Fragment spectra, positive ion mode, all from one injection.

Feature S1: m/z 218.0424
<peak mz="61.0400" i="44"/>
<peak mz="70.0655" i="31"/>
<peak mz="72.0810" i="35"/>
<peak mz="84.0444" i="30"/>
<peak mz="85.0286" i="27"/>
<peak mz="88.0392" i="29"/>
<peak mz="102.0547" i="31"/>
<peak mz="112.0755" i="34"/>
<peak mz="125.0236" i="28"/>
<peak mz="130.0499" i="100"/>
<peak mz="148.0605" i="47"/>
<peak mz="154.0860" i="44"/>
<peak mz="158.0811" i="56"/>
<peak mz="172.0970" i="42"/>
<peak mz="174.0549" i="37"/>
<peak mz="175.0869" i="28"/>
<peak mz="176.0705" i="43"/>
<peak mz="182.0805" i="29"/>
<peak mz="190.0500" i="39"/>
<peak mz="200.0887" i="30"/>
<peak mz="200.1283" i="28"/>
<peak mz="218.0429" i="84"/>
Low-mass fragments fit 130.0499 C5H8NO3+, 125.0236 C6H5O3+, 88.0392 C3H6NO2+, 85.0286 C4H5O2+, 84.0444 C4H6NO+. No formula scored well. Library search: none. Observed at 41 s.

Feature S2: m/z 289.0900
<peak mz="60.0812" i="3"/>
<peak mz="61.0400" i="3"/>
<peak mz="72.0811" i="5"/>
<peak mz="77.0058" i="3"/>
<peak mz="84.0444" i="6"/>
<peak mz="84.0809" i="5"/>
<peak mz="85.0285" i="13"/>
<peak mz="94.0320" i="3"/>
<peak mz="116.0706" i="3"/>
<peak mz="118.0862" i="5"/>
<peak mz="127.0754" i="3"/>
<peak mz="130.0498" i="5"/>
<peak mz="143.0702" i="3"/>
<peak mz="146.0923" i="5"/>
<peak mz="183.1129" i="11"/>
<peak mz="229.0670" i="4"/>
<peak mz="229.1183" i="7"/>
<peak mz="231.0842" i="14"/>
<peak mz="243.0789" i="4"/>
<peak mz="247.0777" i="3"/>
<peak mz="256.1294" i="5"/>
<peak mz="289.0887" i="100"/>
Low-mass fragments fit 146.0923 C5H12N3O2+, 143.0702 C7H11O3+, 130.0498 C5H8NO3+, 127.0754 C7H11O2+, 118.0862 C5H12NO2+, 116.0706 C5H10NO2+, 85.0285 C4H5O2+, 84.0809 C5H10N+, 84.0444 C4H6NO+, 72.0811 C4H10N+, 60.0812 C3H10N+. No formula scored well. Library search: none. Observed at 41 s.

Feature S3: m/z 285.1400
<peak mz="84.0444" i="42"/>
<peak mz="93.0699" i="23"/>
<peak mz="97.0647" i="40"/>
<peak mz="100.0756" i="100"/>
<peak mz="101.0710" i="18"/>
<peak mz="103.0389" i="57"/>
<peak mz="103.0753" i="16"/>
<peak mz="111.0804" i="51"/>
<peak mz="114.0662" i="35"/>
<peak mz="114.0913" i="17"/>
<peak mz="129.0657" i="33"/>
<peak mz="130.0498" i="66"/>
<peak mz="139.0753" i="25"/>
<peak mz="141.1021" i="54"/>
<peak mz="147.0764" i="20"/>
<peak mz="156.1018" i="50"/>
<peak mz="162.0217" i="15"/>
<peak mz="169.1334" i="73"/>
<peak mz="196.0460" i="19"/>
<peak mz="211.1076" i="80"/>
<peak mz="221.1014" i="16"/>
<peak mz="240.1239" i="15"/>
Low-mass fragments fit 169.1334 C9H17N2O+, 156.1018 C8H14NO2+, 147.0764 C5H11N2O3+, 141.1021 C7H13N2O+, 130.0498 C5H8NO3+, 129.0657 C5H9N2O2+, 111.0804 C7H11O+, 101.0710 C4H9N2O+, 100.0756 C5H10NO+, 93.0699 C7H9+, 84.0444 C4H6NO+. No formula scored well. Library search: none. Observed at 41 s.

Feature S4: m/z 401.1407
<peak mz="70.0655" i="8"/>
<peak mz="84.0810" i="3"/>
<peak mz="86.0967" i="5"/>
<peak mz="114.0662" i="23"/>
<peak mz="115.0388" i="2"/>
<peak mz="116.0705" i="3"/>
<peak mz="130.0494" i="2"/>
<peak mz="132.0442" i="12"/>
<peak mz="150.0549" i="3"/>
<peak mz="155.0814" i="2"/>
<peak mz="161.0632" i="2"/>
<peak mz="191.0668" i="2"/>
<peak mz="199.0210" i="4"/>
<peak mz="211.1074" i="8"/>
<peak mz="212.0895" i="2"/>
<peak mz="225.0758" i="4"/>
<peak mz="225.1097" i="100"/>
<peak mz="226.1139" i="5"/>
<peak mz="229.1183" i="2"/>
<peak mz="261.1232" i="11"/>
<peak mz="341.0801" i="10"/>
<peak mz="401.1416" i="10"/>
C16H26NaO10+; most likely C16H26O10 as [M+Na]+. No structure assigned. This scan alone may not settle the call. (p = 0.90). Observed at 42 s.
Peak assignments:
199.0210: C6H8NaO6+
225.1097: C10H18NaO4+ (C6H8O6 lost)
401.1416: C16H26NaO10+ precursor

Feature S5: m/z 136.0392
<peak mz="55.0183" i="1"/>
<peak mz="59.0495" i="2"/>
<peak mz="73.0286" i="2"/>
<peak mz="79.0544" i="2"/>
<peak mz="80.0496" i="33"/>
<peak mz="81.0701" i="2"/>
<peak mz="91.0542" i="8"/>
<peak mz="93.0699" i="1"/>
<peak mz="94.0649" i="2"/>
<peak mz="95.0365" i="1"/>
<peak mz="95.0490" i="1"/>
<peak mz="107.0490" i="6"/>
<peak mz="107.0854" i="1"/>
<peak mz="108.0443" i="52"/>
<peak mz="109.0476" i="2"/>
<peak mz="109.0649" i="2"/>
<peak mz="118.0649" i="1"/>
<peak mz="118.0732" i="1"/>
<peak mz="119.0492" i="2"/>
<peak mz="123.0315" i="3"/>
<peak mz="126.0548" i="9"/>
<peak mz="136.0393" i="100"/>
[M+H-H2O]+ of C7H7NO3; best candidate, uncertain: 5-Aminosalicylic acid, Nc1ccc(O)c(C(=O)O)c1. Class: Benzene and substituted derivatives. (p = 0.65). Observed at 42 s.
Structure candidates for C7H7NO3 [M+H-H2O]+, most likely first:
0.65 5-Aminosalicylic acid, Nc1ccc(O)c(C(=O)O)c1
0.06 3-Hydroxyanthranilic acid, Nc1c(O)cccc1C(=O)O
0.04 3-aminosalicylic acid, Nc1cccc(C(=O)O)c1O
0.25 other
Peak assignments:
80.0496: C5H6N+ (C2O2 lost)
108.0443: C6H6NO+ (CO lost)
136.0393: C7H6NO2+ precursor

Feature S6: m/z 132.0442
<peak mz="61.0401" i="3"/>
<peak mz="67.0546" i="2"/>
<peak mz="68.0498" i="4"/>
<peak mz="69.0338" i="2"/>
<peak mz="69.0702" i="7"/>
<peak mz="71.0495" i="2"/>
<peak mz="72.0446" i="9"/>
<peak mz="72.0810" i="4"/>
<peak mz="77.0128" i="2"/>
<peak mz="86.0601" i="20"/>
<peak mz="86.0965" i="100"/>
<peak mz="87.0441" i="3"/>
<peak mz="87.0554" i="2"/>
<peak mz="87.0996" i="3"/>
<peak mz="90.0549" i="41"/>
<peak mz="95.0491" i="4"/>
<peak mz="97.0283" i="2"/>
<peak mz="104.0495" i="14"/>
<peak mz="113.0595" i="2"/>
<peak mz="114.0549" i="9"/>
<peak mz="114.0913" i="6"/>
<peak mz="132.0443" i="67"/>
Composition C8H6NO+; not identified further. This ion alone may not settle the call. Some main peaks are unassigned, so the spectrum may be mixed. Observed at 42 s.

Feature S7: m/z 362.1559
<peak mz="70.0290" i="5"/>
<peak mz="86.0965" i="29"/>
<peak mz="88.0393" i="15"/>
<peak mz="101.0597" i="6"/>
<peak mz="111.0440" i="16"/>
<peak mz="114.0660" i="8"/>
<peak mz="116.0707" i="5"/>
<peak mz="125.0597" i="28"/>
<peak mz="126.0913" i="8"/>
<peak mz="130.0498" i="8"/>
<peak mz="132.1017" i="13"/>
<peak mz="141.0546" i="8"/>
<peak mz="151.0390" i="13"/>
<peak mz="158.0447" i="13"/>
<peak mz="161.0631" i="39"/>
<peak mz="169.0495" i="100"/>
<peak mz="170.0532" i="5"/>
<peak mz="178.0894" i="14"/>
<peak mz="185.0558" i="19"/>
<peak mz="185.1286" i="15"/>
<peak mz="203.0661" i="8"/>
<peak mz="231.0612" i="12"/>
Ion formula probably C14H24N3O8+. This scan alone may not settle the call. (p = 0.56). Observed at 42 s.
Structure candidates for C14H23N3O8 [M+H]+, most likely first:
0.08 Asp-Asp-Leu, CC(C)CC(NC(=O)C(CC(=O)O)NC(=O)C(N)CC(=O)O)C(=O)O
0.07 Asp-Asp-Ile, CCC(C)C(NC(=O)C(CC(=O)O)NC(=O)C(N)CC(=O)O)C(=O)O
0.85 other
Peak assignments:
70.0290: C3H4NO+
86.0965: C5H12N+
88.0393: C3H6NO2+
101.0597: C5H9O2+
111.0440: C6H7O2+
114.0660: C4H8N3O+
116.0707: C5H10NO2+
125.0597: C7H9O2+
126.0913: C7H12NO+
130.0498: C5H8NO3+
132.1017: C6H14NO2+
141.0546: C7H9O3+
151.0390: C8H7O3+
158.0447: C6H8NO4+
169.0495: C8H9O4+ (C6H15N3O4 lost)
185.0558: C7H9N2O4+ (C7H15NO4 lost)
185.1286: C9H17N2O2+ (C5H7NO6 lost)
203.0661: C7H11N2O5+ (C7H13NO3 lost)
231.0612: C8H11N2O6+ (C6H13NO2 lost)

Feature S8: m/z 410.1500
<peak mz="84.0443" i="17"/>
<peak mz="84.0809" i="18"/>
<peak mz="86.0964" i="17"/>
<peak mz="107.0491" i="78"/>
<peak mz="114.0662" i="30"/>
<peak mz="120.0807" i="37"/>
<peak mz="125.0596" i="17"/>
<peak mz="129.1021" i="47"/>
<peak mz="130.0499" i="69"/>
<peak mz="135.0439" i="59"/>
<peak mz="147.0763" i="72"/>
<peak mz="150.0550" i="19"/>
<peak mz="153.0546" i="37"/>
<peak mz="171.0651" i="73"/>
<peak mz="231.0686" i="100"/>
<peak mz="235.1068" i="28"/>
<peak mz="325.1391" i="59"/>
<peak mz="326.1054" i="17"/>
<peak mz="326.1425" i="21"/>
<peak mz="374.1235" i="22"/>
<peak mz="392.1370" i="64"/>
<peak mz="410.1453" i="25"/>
Low-mass fragments fit 153.0546 C8H9O3+, 147.0763 C5H11N2O3+, 130.0499 C5H8NO3+, 129.1021 C6H13N2O+, 125.0596 C7H9O2+, 120.0807 C8H10N+, 114.0662 C4H8N3O+, 107.0491 C7H7O+, 86.0964 C5H12N+, 84.0809 C5H10N+, 84.0443 C4H6NO+. No formula scored well. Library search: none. Observed at 42 s.

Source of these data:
Species: Homo sapiens
Instrument: Q Exactive
Preparation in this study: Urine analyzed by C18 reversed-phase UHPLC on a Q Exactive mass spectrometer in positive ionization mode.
Sample: clinical group: type 1 diabetes; material: urine; method: C18 RP-UHPLC positive mode, Q Exactive
Study: SEED Grants - - Urine
Repository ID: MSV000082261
